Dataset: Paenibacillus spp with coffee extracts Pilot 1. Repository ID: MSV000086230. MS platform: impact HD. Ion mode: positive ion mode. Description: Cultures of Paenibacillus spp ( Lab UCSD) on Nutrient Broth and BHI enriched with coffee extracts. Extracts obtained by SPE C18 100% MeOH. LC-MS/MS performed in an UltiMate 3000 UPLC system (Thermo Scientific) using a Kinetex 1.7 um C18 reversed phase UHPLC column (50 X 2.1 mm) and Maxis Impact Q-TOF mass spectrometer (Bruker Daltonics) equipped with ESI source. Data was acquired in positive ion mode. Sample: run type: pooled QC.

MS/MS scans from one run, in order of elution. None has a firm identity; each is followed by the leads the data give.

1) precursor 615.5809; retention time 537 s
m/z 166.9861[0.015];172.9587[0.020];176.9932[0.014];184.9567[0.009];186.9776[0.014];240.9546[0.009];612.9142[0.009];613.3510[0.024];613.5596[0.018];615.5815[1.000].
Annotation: Likely inorganic or metal-containing ion. This scan alone may not settle the call. Estimated probability 0.78.

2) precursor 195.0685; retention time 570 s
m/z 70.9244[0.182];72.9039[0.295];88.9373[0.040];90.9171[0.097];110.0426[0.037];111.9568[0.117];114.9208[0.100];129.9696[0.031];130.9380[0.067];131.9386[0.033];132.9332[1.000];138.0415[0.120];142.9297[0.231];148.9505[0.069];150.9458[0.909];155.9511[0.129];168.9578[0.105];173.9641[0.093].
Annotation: Likely inorganic or metal-containing ion. Estimated probability 0.80.

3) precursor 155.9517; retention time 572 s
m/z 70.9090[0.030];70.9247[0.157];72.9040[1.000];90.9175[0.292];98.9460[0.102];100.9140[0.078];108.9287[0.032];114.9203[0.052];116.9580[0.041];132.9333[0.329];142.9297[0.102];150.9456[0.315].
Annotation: Likely inorganic or metal-containing ion. Estimated probability 0.80.

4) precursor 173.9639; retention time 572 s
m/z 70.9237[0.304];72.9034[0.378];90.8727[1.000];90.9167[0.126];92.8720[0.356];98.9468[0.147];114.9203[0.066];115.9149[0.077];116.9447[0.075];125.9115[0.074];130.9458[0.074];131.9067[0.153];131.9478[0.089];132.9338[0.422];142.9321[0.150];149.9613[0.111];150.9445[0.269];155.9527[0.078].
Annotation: Likely inorganic or metal-containing ion. Estimated probability 0.80.

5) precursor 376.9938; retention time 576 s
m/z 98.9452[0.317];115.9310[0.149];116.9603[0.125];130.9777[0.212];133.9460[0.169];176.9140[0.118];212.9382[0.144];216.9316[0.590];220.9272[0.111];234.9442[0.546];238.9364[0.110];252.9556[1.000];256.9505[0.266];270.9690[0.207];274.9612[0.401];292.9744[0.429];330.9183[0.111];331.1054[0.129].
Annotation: Likely inorganic or metal-containing ion. Estimated probability 0.80.

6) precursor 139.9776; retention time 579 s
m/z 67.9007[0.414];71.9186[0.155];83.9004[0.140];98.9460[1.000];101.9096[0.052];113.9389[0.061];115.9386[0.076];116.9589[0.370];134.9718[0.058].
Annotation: Likely inorganic or metal-containing ion. Estimated probability 0.80.

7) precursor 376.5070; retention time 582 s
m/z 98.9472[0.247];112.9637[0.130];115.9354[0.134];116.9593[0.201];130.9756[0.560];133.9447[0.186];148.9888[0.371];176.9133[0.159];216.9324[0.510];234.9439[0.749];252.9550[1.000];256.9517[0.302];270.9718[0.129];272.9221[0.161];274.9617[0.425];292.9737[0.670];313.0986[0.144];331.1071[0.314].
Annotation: Likely inorganic or metal-containing ion. Estimated probability 0.80.

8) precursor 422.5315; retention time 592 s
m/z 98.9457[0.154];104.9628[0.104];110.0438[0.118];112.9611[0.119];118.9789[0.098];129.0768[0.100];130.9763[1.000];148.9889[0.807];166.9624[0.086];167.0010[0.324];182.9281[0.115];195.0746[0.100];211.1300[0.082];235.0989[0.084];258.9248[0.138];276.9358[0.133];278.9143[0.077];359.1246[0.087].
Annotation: Likely inorganic or metal-containing ion. This scan alone may not settle the call. Estimated probability 0.78.

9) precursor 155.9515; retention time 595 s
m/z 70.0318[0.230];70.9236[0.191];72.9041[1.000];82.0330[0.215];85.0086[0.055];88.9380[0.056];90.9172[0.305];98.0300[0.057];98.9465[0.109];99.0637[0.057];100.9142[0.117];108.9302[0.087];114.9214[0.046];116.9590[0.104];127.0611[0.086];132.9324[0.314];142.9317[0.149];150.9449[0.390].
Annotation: Likely inorganic or metal-containing ion. Estimated probability 0.80.
